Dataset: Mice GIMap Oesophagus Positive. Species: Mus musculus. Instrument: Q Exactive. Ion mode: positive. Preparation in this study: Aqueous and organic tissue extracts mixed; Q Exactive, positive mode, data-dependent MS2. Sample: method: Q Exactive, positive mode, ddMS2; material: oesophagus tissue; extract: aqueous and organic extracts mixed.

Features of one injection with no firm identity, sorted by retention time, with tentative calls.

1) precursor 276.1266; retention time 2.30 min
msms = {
    56.0498: (10, "C3H6N+"),
    58.9953: (14, "C2H3S+"),
    67.0544: (10, "C5H7+"),
    69.0700: (6, "C5H9+"),
    76.0217: (6, "C2H6NS+"),
    86.0059: (15, "C3H4NS+ loss of C9H18O4"),
    86.9899: (6, "C3H3OS+ loss of C9H19NO3"),
    91.0541: (8, "C7H7+ loss of C5H15NO4S"),
    93.0699: (15, "C7H9+ loss of C5H13NO4S"),
    97.0106: (13, "C5H5S+ loss of C7H17NO4"),
    107.0856: (5, "C8H11+ loss of C4H11NO4S"),
    109.1012: (12, "C8H13+ loss of C4H9NO4S"),
    132.0114: (11, "C4H6NO2S+ loss of C8H16O2"),
    137.0964: (5, "C9H13O+ loss of C3H9NO3S"),
    154.1227: (14, "C9H16NO+ loss of C3H6O3S"),
    172.1330: (7, "C9H18NO2+ loss of C3H4O2S"),
    195.0834: (5, "C11H15OS+ loss of CH7NO3"),
    212.1102: (18, "C11H18NOS+ loss of CH2O2 + H2O"),
    230.1211: (12, "C11H20NO2S+ loss of CH2O2"),
    258.1159: (13, "C12H20NO3S+ loss of H2O"),
    259.0998: (7, "C12H19O4S+ loss of NH3"),
    276.1264: (100, "precursor")
}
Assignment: [M+H]+ of C12H21NO4S; best candidate, uncertain: 2-(7-carboxyheptyl)-1,3-thiazolidine-4-carboxylic acid, O=C(O)CCCCCCCC1NC(C(=O)O)CS1. Class: Carboxylic acids and derivatives.
Chance of each structure for C12H21NO4S [M+H]+: 2-(7-carboxyheptyl)-1,3-thiazolidine-4-carboxylic acid, O=C(O)CCCCCCCC1NC(C(=O)O)CS1 68%; not listed 32%

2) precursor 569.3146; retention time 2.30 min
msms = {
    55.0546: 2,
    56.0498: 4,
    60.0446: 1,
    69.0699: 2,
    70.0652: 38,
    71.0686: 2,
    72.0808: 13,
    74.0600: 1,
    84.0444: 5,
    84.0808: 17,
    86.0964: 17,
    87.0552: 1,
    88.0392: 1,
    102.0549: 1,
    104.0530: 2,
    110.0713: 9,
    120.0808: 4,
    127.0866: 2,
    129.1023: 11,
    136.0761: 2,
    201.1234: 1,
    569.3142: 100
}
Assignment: Small ions: 136.0761 C8H10NO+, 129.1023 C6H13N2O+, 127.0866 C6H11N2O+, 120.0808 C8H10N+, 110.0713 C5H8N3+, 86.0964 C5H12N+, 84.0808 C5H10N+, 84.0444 C4H6NO+, 72.0808 C4H10N+, 70.0652 C4H8N+, 56.0498 C3H6N+, 55.0546 C4H7+. Often a marker: 110.0713 (histidine immonium), 86.0964 (leucine or isoleucine immonium), 84.0808 (lysine or pipecolate immonium); isomers are possible.

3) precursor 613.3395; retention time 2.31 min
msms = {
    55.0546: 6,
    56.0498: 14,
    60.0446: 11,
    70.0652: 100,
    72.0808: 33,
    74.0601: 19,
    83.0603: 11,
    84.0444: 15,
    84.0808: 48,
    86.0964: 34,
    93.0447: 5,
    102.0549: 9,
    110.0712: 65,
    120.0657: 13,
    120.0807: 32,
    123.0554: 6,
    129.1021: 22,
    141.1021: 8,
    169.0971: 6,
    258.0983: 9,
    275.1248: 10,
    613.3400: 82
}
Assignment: Small ions: 169.0971 C8H13N2O2+, 141.1021 C7H13N2O+, 129.1021 C6H13N2O+, 123.0554 C6H7N2O+, 120.0807 C8H10N+, 120.0657 C4H10NO3+, 110.0712 C5H8N3+, 102.0549 C4H8NO2+, 86.0964 C5H12N+, 84.0808 C5H10N+, 84.0444 C4H6NO+, 83.0603 C4H7N2+, 74.0601 C3H8NO+, 72.0808 C4H10N+, 70.0652 C4H8N+, 60.0446 C2H6NO+, 56.0498 C3H6N+, 55.0546 C4H7+. Often a marker: 120.0807 (phenylalanine immonium), 110.0712 (histidine immonium), 86.0964 (leucine or isoleucine immonium); isomers are possible.

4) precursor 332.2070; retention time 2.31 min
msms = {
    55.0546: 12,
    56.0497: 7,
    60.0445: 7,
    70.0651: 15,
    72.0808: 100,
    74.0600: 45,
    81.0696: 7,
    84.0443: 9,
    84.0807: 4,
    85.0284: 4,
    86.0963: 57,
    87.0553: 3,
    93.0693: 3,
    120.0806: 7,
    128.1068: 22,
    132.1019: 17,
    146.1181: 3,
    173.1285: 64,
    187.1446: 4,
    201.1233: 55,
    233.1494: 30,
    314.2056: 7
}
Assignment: Small ions: 173.1285 C8H17N2O2+, 132.1019 C6H14NO2+, 128.1068 C7H14NO+, 120.0806 C8H10N+, 86.0963 C5H12N+, 84.0443 C4H6NO+, 81.0696 C6H9+, 74.0600 C3H8NO+, 72.0808 C4H10N+, 70.0651 C4H8N+, 60.0445 C2H6NO+, 56.0497 C3H6N+, 55.0546 C4H7+. Often a marker: 86.0963 (leucine or isoleucine immonium); isomers are possible.

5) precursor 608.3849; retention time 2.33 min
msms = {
    55.0544: (5, "C4H7+"),
    56.0498: 13,
    60.0445: 5,
    69.0699: (5, "C5H9+"),
    70.0652: 100,
    72.0808: 32,
    84.0445: 22,
    84.0808: 60,
    86.0964: 59,
    87.0441: (7, "C4H7O2+"),
    88.0395: 5,
    89.0597: (46, "C4H9O2+"),
    102.0548: 6,
    104.0528: 5,
    110.0713: 27,
    120.0808: 18,
    127.0868: 4,
    129.1023: 32,
    133.0860: (28, "C6H13O3+"),
    136.0759: 6,
    177.1125: (9, "C8H17O4+"),
    184.0734: 8
}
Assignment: Ion formula probably C26H58NO14+.

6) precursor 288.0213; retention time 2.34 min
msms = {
    65.0387: (13, "C5H5+"),
    66.0420: 9,
    68.0496: (17, "C4H6N+"),
    69.0336: 3,
    69.0529: 9,
    79.0179: 3,
    80.0494: 3,
    92.0494: (33, "C6H6N+ loss of C4H5ClN2O3S"),
    93.0527: 34,
    108.0444: (72, "C6H6NO+ loss of C4H5ClN2O2S"),
    109.0478: 71,
    110.0600: (9, "C6H8NO+ loss of C4H3ClN2O2S"),
    111.0634: 10,
    113.0596: (8, "C6H9O2+ loss of C4H2ClN3OS"),
    114.0631: 5,
    132.0137: 7,
    133.0179: 4,
    156.0113: (82, "C6H6NO2S+ loss of C4H5ClN2O"),
    157.0149: 100,
    158.0067: 11,
    159.0103: (11, "C6H7O3S+ loss of C4H4ClN3"),
    288.0202: (70, "precursor")
}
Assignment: [M+H]+ of C10H10ClN3O3S; best candidate, uncertain: Cc1onc(NS(=O)(=O)c2ccc(N)cc2)c1Cl. This scan alone may not settle the call.
Chance of each structure for C10H10ClN3O3S [M+H]+: Cc1onc(NS(=O)(=O)c2ccc(N)cc2)c1Cl 51%; not listed 49%

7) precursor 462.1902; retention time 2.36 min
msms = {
    58.9953: (13, "C2H3S+"),
    74.0059: (24, "C2H4NS+"),
    76.0216: (51, "C2H6NS+"),
    84.0444: (55, "C4H6NO+"),
    85.0396: (26, "C3H5N2O+"),
    95.0856: (21, "C7H11+"),
    109.1012: (16, "C8H13+"),
    114.0372: (46, "C5H8NS+"),
    116.0165: (28, "C4H6NOS+"),
    130.0499: (38, "C5H8NO3+"),
    131.0452: (20, "C4H7N2O3+"),
    144.0114: (12, "C5H6NO2S+"),
    162.0219: (45, "C5H8NO3S+"),
    177.0329: 100,
    179.0485: 43,
    212.1105: (27, "C11H18NOS+"),
    230.1209: (13, "C11H20NO2S+"),
    231.0435: 15,
    315.1374: (52, "C14H23N2O4S+ loss of C5H9NO4"),
    333.1479: (40, "C14H25N2O5S+ loss of C5H7NO3"),
    387.1582: (24, "C17H27N2O6S+ loss of C2H5NO2"),
    462.1900: (33, "precursor")
}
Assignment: Likely formula C19H31N3O8S ([M+H]+, ion C19H32N3O8S+). Class: Carboxylic acids and derivatives.
Chance of each structure for C19H31N3O8S [M+H]+: CCCCCC1OC(=O)CC1SCC(NC(=O)CCC(N)C(=O)O)C(=O)NCC(=O)O (in silico) 8%; CCCCC=CC(CC(=O)O)SCC(NC(=O)CCC(N)C(=O)O)C(=O)NCC(=O)O (in silico) 3%; not listed 89%

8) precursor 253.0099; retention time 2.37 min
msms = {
    58.9953: (4, "C2H3S+ loss of C8H6N2O2S"),
    77.0055: 2,
    164.0163: (6, "C8H6NOS+ loss of C2H3NOS"),
    177.0116: (100, "C8H5N2OS+ loss of C2H4OS"),
    207.9885: (14, "C9H6NOS2+ loss of CH3NO"),
    225.0150: (11, "C9H9N2OS2+ loss of CO"),
    235.9834: (11, "C10H6NO2S2+ loss of NH3"),
    253.0098: (56, "precursor")
}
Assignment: [M+H]+ of C10H8N2O2S2; best candidate, uncertain: Oc1ccc2nc(C3=NC(O)CS3)sc2c1. Class: Benzothiazoles.
Chance of each structure for C10H8N2O2S2 [M+H]+: Oc1ccc2nc(C3=NC(O)CS3)sc2c1 63%; Oc1cccc2sc(C3=NC(O)CS3)nc12 (in silico) 3%; not listed 34%

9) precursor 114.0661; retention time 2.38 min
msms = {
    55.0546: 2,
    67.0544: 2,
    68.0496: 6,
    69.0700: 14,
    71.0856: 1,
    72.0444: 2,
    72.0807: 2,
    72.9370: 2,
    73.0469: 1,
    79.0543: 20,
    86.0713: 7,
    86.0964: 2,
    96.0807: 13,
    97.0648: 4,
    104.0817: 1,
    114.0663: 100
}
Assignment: Composition C4H8N3O+; not identified further.

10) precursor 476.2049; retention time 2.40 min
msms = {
    55.0546: (24, "C4H7+"),
    58.9953: (16, "C2H3S+"),
    67.0544: (20, "C5H7+"),
    69.0336: (86, "C4H5O+"),
    70.0653: (18, "C4H8N+"),
    76.0216: (100, "C2H6NS+"),
    81.0335: (15, "C5H5O+"),
    81.0700: (27, "C6H9+"),
    83.0855: (20, "C6H11+"),
    84.0444: (28, "C4H6NO+"),
    86.0965: (12, "C5H12N+"),
    95.0493: (18, "C6H7O+"),
    116.0166: (24, "C4H6NOS+"),
    130.0498: (16, "C5H8NO3+"),
    142.0324: (10, "C6H8NOS+"),
    144.0114: (15, "C5H6NO2S+"),
    162.0219: (51, "C5H8NO3S+"),
    169.1222: (24, "C10H17O2+"),
    177.0328: 17,
    179.0486: 94,
    233.0592: 24,
    308.0911: (69, "C10H18N3O6S+ loss of C10H16O2")
}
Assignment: Ion formula probably C20H34N3O8S+. Class: Carboxylic acids and derivatives.
Chance of each structure for C20H33N3O8S [M+H]+: CCCCCC1OC1C(CC=O)SCC(NC(=O)CCC(N)C(=O)O)C(=O)NCC(=O)O (in silico) 7%; CCCCCC(O)C(C=CC=O)SCC(NC(=O)CCC(N)C(=O)O)C(=O)NCC(=O)O (in silico) 4%; not listed 89%

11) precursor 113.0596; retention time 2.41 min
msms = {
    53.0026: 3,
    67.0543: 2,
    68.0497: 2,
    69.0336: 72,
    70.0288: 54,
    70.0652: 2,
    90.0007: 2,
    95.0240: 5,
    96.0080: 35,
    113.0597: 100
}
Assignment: Composition C6H9O2+; not identified further.

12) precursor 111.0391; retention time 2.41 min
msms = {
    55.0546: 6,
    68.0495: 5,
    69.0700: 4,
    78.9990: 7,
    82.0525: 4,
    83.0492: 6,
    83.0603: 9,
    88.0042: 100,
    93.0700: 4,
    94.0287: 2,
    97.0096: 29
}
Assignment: Not annotated.

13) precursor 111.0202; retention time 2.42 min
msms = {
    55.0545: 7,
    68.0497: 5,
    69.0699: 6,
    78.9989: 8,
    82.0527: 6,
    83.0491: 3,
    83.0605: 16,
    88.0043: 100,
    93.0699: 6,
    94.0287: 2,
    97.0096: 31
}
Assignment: Unknown.

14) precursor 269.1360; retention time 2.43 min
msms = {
    55.0544: (6, "C4H7+"),
    57.0703: (11, "C4H9+"),
    67.0543: (9, "C5H7+"),
    69.0698: (6, "C5H9+"),
    71.0855: (6, "C5H11+ loss of C7H11NaO5"),
    79.0541: (9, "C6H7+ loss of C6H15NaO5"),
    81.0700: (17, "C6H9+ loss of C6H13NaO5"),
    91.0542: (6, "C7H7+ loss of C5H15NaO5"),
    93.0699: (11, "C7H9+ loss of C5H13NaO5"),
    95.0855: (12, "C7H11+ loss of C5H11NaO5"),
    121.0649: (6, "C8H9O+ loss of C4H13NaO4"),
    121.1010: (7, "C9H13+ loss of C3H9NaO5"),
    131.0856: (6, "C10H11+ loss of C2H11NaO5"),
    136.0619: 15,
    137.0453: (8, "C4H9O5+ loss of C8H13Na"),
    137.0665: 11,
    177.0117: 25,
    193.9728: 7,
    223.0000: 21,
    251.2012: 13,
    252.0020: 14,
    269.1358: (100, "precursor")
}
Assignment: Ion formula probably C12H22NaO5+. This ion alone may not settle the call.

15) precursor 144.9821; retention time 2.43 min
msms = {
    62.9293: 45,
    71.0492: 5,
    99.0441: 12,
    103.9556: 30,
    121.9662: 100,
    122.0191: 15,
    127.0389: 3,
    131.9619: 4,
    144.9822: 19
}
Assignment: Reads as inorganic or metal-containing ion. This scan alone may not settle the call.

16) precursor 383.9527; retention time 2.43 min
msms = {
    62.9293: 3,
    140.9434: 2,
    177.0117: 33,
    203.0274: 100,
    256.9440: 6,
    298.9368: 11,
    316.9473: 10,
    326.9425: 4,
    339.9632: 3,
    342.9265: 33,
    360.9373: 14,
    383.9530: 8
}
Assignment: Reads as inorganic or metal-containing ion.

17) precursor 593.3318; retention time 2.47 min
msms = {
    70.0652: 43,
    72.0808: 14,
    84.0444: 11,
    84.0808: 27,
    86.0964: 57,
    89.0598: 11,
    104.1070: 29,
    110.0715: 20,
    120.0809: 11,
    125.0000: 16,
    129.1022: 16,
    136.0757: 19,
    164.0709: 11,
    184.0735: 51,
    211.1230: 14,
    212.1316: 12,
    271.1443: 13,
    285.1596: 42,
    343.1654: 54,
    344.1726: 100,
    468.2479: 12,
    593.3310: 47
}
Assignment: Small ions: 136.0757 C8H10NO+, 129.1022 C6H13N2O+, 120.0809 C8H10N+, 110.0715 C5H8N3+, 104.1070 C5H14NO+, 89.0598 C4H9O2+, 86.0964 C5H12N+, 84.0808 C5H10N+, 84.0444 C4H6NO+, 72.0808 C4H10N+, 70.0652 C4H8N+. Often a marker: 136.0757 (tyrosine immonium), 110.0715 (histidine immonium), 104.1070 (choline); isomers are possible.

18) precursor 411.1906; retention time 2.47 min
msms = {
    72.0809: (5, "C4H10N+"),
    89.0386: (5, "C7H5+"),
    89.1072: 4,
    91.0541: (4, "C7H7+ benzyl/tropylium"),
    117.0335: (19, "C8H5O+"),
    119.0491: (12, "C8H7O+ (*C=Cc1ccc(O)cc1)"),
    145.0284: (54, "C9H5O2+"),
    147.0441: (57, "C9H7O2+ coumaroyl acylium"),
    149.0596: (8, "C9H9O2+"),
    177.0547: (100, "C10H9O3+ feruloyl acylium"),
    186.0554: 3,
    218.1176: (5, "C13H16NO2+ (*CCCCNC(=O)C=Cc1ccc(O)cc1)"),
    235.1443: (33, "C13H19N2O2+ (*NCCCCNC(=O)C=Cc1ccc(O)cc1)"),
    248.1292: 2,
    261.1245: 3,
    265.1547: (26, "C14H21N2O3+ loss of C9H6O2"),
    291.1343: 2,
    411.1917: (10, "precursor")
}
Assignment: [M+H]+ of C23H26N2O5, probably COc1cc(C=CC(=O)NCCCCNC(=O)C=Cc2ccc(O)cc2)ccc1O. Class: Cinnamic acids and derivatives.
Chance of each structure for C23H26N2O5 [M+H]+: COc1cc(C=CC(=O)NCCCCNC(=O)C=Cc2ccc(O)cc2)ccc1O 73%; Coumaroyl feruloylputrescine, COc1cc(C=CC(=O)N(CCCCN)C(=O)C=Cc2ccc(O)cc2)ccc1O 4%; not listed 23%

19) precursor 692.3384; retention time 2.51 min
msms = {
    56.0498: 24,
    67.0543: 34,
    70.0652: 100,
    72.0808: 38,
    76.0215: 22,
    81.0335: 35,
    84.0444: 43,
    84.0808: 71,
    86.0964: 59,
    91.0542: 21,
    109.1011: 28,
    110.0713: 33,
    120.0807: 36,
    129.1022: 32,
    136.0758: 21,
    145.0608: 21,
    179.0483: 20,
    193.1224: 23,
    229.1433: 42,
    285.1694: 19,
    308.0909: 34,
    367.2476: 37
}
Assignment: Small ions: 145.0608 C5H9N2O3+, 136.0758 C8H10NO+, 129.1022 C6H13N2O+, 120.0807 C8H10N+, 110.0713 C5H8N3+, 109.1011 C8H13+, 91.0542 C7H7+, 86.0964 C5H12N+, 84.0808 C5H10N+, 84.0444 C4H6NO+, 81.0335 C5H5O+, 72.0808 C4H10N+, 70.0652 C4H8N+, 67.0543 C5H7+, 56.0498 C3H6N+. Often a marker: 136.0758 (tyrosine immonium), 120.0807 (phenylalanine immonium), 110.0713 (histidine immonium); isomers are possible.

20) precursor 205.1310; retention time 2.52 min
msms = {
    67.0544: (3, "C5H7+ loss of C5H11N2NaO"),
    79.0543: (7, "C6H7+ loss of C4H11N2NaO"),
    91.0543: (13, "C7H7+ loss of C3H11N2NaO"),
    93.0698: (6, "C7H9+ loss of C3H9N2NaO"),
    105.0700: (6, "C8H9+ loss of C2H9N2NaO"),
    107.0494: (6, "C7H7O+ loss of C3H11N2Na"),
    107.0857: (6, "C8H11+ loss of C2H7N2NaO"),
    113.9639: 6,
    117.0697: (11, "C9H9+ loss of CH9N2NaO"),
    118.0654: (3, "C8H8N+ loss of C2H10NNaO"),
    121.1015: (3, "C9H13+ loss of CH5N2NaO"),
    131.0492: 3,
    131.0857: (9, "C10H11+ loss of H7N2NaO"),
    145.0652: 6,
    145.1016: 14,
    146.0603: 9,
    149.1333: 3,
    164.0164: 20,
    178.1203: (48, "C9H17NNaO+ loss of HCN"),
    187.1119: 8,
    188.0708: 12,
    205.1319: (100, "precursor")
}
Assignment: Ion formula probably C10H18N2NaO+. This scan alone may not settle the call.

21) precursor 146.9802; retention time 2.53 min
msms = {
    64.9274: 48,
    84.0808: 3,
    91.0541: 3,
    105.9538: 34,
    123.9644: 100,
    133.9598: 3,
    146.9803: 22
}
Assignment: Reads as inorganic or metal-containing ion.

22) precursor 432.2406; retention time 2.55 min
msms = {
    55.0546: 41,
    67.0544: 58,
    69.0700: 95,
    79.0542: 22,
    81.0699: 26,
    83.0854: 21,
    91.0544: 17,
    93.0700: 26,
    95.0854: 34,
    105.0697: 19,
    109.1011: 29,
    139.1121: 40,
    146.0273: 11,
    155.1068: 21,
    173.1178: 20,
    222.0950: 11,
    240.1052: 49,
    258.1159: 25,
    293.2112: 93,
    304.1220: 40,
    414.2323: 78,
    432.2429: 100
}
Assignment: Formula candidates: C21H38NO6S+ 0.62. If right, neutral C21H37NO6S, [M+H]+. If C21H38NO6S+: fragments: 414.2323 C21H36NO5S+, 304.1220 C13H22NO5S+, 293.2112 C18H29O3+, 258.1159 C12H20NO3S+, 240.1052 C12H18NO2S+, 222.0950 C12H16NOS+, 173.1178 C9H17O3+, 155.1068 C9H15O2+, 146.0273 C5H8NO2S+, 139.1121 C9H15O+, 109.1011 C8H13+, 105.0697 C8H9+, 95.0854 C7H11+, 93.0700 C7H9+, 91.0544 C7H7+, 83.0854 C6H11+, 81.0699 C6H9+, 79.0542 C6H7+, 69.0700 C5H9+, 67.0544 C5H7+, 55.0546 C4H7+.
